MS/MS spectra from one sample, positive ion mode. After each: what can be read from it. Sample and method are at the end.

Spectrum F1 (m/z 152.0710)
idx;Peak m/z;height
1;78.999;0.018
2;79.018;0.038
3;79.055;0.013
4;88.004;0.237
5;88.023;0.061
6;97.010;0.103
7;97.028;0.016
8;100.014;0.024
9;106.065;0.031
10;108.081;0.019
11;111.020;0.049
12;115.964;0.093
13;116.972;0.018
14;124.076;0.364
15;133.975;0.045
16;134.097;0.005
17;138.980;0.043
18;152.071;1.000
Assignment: Best ion formula, uncertain: C8H10NO2+. Retention time: 4.0 min.

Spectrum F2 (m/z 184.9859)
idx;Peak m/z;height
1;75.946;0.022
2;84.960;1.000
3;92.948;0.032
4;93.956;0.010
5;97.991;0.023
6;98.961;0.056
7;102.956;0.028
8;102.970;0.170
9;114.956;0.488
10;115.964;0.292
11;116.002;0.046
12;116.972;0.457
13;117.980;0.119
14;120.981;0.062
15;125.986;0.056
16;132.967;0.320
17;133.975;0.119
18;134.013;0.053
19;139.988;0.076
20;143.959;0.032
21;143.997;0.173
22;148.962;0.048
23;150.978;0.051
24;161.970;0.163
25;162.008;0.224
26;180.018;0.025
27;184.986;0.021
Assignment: Reads as inorganic or metal-containing ion. (p = 0.80). Retention time: 4.0 min.

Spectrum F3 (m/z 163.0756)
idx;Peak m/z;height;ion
1;80.948;0.011;
2;105.034;1.000;C7H5O+ (C3H6O lost)
3;163.076;0.269;precursor
Assignment: C10H11O2+; most likely C10H10O2 as [M+H]+. No structure assigned. (p = 0.89). Retention time: 5.3 min.
Candidates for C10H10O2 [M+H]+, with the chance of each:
- Allyl benzoate, C=CCOC(=O)c1ccccc1 (31%)
- Benzoylacetone, CC(=O)CC(=O)c1ccccc1 (10%)
- 1-(7-methoxycyclohepta-1,3,4,6-tetraen-1-yl)ethanone, COC1=CC=C=CC=C1C(C)=O (9%)
- none of these (50%)

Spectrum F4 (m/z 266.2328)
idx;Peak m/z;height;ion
1;97.101;0.073;C7H13+
2;100.111;0.016;
3;101.096;0.026;
4;115.112;1.000;C7H15O+ (piece *C(C)COCCCC)
5;117.091;0.441;C6H13O2+ (piece *CC(C)OCC(C)O)
6;117.886;0.018;
7;157.153;0.019;
8;173.154;0.862;C10H21O2+ (piece *C(C)COC(C)COCCCC)
9;231.196;0.021;
10;249.206;0.446;C13H29O4+ (NH3 lost)
Assignment: [M+NH4]+ of C13H28O4, probably Tri(propylene glycol) butyl ether, CCCCOCC(C)OCC(C)OCC(C)O. Class: Organooxygen compounds. (p = 0.71). Retention time: 3.9 min.
Candidates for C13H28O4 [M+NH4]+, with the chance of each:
- Tri(propylene glycol) butyl ether, CCCCOCC(C)OCC(C)OCC(C)O (71%)
- 3-[3-(3-butoxypropoxy)propoxy]propan-1-ol, CCCCOCCCOCCCOCCCO (8%)
- none of these (21%)

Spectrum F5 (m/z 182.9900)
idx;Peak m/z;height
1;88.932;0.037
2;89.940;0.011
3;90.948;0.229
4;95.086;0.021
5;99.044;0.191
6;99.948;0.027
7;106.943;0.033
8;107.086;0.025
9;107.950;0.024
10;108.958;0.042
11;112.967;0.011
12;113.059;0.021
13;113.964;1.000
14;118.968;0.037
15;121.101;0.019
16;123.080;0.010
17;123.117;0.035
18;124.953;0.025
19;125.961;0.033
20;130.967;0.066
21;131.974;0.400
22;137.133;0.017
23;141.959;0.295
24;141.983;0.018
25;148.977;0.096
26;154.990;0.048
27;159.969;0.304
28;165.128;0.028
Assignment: Reads as inorganic or metal-containing ion. (p = 0.80). Retention time: 4.4 min.

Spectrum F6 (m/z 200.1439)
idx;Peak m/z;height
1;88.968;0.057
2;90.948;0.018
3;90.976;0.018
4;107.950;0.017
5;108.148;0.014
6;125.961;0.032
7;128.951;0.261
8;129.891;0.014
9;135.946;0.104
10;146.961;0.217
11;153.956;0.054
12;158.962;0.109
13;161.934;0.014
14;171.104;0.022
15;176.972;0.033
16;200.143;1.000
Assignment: Reads as inorganic or metal-containing ion. (p = 0.80). Retention time: 3.4 min.

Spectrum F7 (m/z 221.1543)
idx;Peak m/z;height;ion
1;75.896;0.017;
2;85.903;0.016;
3;87.044;0.017;
4;88.021;0.016;
5;90.977;0.039;
6;91.054;0.018;
7;105.070;0.018;
8;119.085;0.194;C9H11+
9;121.066;0.016;
10;121.101;0.015;
11;123.081;0.020;
12;125.060;0.019;
13;137.060;0.246;C8H9O2+ (C6H12 lost)
14;137.096;0.293;C9H13O+ (C5H8O lost)
15;138.960;0.020;
16;147.081;0.210;C10H11O+ (C4H10O lost)
17;151.076;0.198;C9H11O2+ (C5H10 lost)
18;165.091;1.000;C10H13O2+ (C4H8 lost)
19;175.148;0.036;
20;178.004;0.017;
21;221.153;0.187;precursor
Assignment: [M+H]+ of C14H20O2; best candidate, uncertain: 2,6-Di-tert-butyl-1,4-benzoquinone, CC(C)(C)C1=CC(=O)C=C(C(C)(C)C)C1=O. (p = 0.64). Retention time: 5.1 min.
Candidates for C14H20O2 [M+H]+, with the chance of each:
- 2,6-Di-tert-butyl-1,4-benzoquinone, CC(C)(C)C1=CC(=O)C=C(C(C)(C)C)C1=O (64%)
- CC(C)(C)C1=CC(=O)C(C(C)(C)C)=CC1=O (7%)
- 2,2,5,7,8-Pentamethyl-6-chromanol, Cc1c(C)c2c(c(C)c1O)CCC(C)(C)O2 (6%)
- 2,6-di(butan-2-yl)cyclohexa-2,5-diene-1,4-dione, CCC(C)C1=CC(=O)C=C(C(C)CC)C1=O (4%)
- none of these (19%)

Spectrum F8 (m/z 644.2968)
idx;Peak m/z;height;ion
1;268.097;1.000;C16H14NO3+
2;286.107;0.444;C16H16NO4+
3;314.139;0.257;C18H20NO4+
Assignment: Best ion formula, uncertain: C36H42N3O8+. Another ion of the same compound would help confirm this. (p = 0.84). Retention time: 4.8 min.

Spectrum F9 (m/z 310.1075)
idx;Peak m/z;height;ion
1;182.060;0.011;
2;210.055;0.033;C13H8NO2+
3;210.091;0.015;C14H12NO+
4;238.086;0.271;C15H12NO2+ (C3H4O2 lost)
5;282.076;0.343;C16H12NO4+ (C2H4 lost)
6;310.107;1.000;precursor
Assignment: Best ion formula, uncertain: C18H16NO4+. (p = 0.58). Retention time: 4.7 min.

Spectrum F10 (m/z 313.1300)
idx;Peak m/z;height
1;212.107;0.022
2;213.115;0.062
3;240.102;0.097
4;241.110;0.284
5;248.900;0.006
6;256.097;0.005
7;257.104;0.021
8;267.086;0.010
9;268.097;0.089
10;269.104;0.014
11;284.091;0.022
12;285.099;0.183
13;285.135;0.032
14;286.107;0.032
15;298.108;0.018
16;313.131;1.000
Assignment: Losses from the precursor: CO to 285.135, C2H4 to 285.099. Candidate ion formulas, none certain: C16H17N4O3+ 0.72. The first would be C16H16N4O3 as [M+H]+. If C16H17N4O3+: peaks explained: 285.135 C15H17N4O2+, 285.099 C14H13N4O3+, 269.104 C14H13N4O2+, 257.104 C13H13N4O2+, 240.102 C15H14NO2+, 212.107 C14H14NO+. Retention time: 4.7 min.

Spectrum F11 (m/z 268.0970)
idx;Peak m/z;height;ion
1;89.060;0.007;
2;90.976;0.006;
3;184.112;0.046;C13H14N+ (C3O3 lost)
4;195.123;0.007;
5;212.107;0.158;C14H14NO+ (C2O2 lost)
6;226.253;0.006;
7;240.101;0.006;
8;268.097;1.000;precursor
Assignment: Ion formula C16H14NO3+; adduct and structure open. (p = 0.99). Retention time: 4.9 min.
Candidates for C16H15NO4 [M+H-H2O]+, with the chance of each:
- Coumarin 343, O=C(O)c1cc2cc3c4c(c2oc1=O)CCCN4CCC3 (30%)
- none of these (70%)

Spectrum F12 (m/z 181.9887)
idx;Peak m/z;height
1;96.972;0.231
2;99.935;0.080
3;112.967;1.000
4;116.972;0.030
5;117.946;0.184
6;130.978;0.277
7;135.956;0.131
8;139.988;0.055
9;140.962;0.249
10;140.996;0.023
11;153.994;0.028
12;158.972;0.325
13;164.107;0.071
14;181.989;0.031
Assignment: Reads as inorganic or metal-containing ion. (p = 0.80). Retention time: 4.0 min.

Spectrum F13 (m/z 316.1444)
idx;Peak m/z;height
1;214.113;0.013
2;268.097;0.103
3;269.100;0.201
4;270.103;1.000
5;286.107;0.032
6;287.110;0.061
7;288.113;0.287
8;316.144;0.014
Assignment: Losses from the precursor: C2H4 to 288.113, C2H6O to 270.103. Retention time: 4.7 min.

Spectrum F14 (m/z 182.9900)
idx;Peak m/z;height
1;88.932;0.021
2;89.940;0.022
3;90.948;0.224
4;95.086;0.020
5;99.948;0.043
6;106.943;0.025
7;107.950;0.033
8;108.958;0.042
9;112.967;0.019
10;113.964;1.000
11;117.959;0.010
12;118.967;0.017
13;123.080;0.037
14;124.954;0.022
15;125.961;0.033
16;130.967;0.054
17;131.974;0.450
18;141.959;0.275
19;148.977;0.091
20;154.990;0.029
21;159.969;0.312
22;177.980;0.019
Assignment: Reads as inorganic or metal-containing ion. (p = 0.80). Retention time: 3.3 min.

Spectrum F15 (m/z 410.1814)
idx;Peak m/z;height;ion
1;153.018;0.043;C7H5O4+
2;176.107;0.054;C11H14NO+
3;178.086;0.378;C10H12NO2+
4;188.107;0.075;C12H14NO+
5;199.024;0.061;C8H7O6+
6;200.107;0.088;C13H14NO+
7;204.102;0.335;C12H14NO2+
8;212.107;0.038;
9;213.039;0.063;C9H9O6+
10;222.113;0.074;C12H16NO3+
11;228.065;0.043;
12;228.102;0.256;C14H14NO2+
13;237.136;0.132;C13H19NO3+•
14;244.098;0.048;C14H14NO3+
15;254.081;0.105;
16;256.097;0.222;
17;260.127;0.094;C15H18NO3+
18;270.113;0.054;
19;272.092;0.222;
20;274.143;0.074;C16H20NO3+
21;286.108;0.051;
22;300.087;0.418;
23;304.118;0.238;C16H18NO5+
24;306.134;0.104;C16H20NO5+
25;318.097;0.097;
26;318.134;0.176;C17H20NO5+ (C3H8O3 lost)
27;332.113;0.309;C17H18NO6+ (C3H10O2 lost)
28;332.150;0.082;C18H22NO5+ (C2H6O3 lost)
29;334.167;0.069;C18H24NO5+ (C2H4O3 lost)
30;336.145;0.068;C17H22NO6+ (C3H6O2 lost)
31;346.129;0.295;C18H20NO6+ (C2H8O2 lost)
32;350.160;1.000;C18H24NO6+ (C2H4O2 lost)
33;364.139;0.083;C18H22NO7+ (C2H6O lost)
34;378.155;0.331;C19H24NO7+ (CH4O lost)
35;382.187;0.439;C19H28NO7+ (CO lost)
36;410.181;0.074;precursor
Assignment: C20H28NO8+; most likely C20H27NO8 as [M+H]+. No structure assigned. (p = 0.85). Retention time: 3.2 min.

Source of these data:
Mass spectrometer: Q Exactive
Study design: Interaction between Pseudomonas chlororaphis PCL1606 and Bacillus amyloliquefaciens FZB42 on King's B agar was studied by metabolomics. Monocultures, co-cultures with wild-type Bacillus and with a glpK mutant (Mut5) were sampled at 24 and 48 h, alongside medium controls.
Run details: run type: pooled QC
Dataset: PCL1606-amyloliquefaciens defin
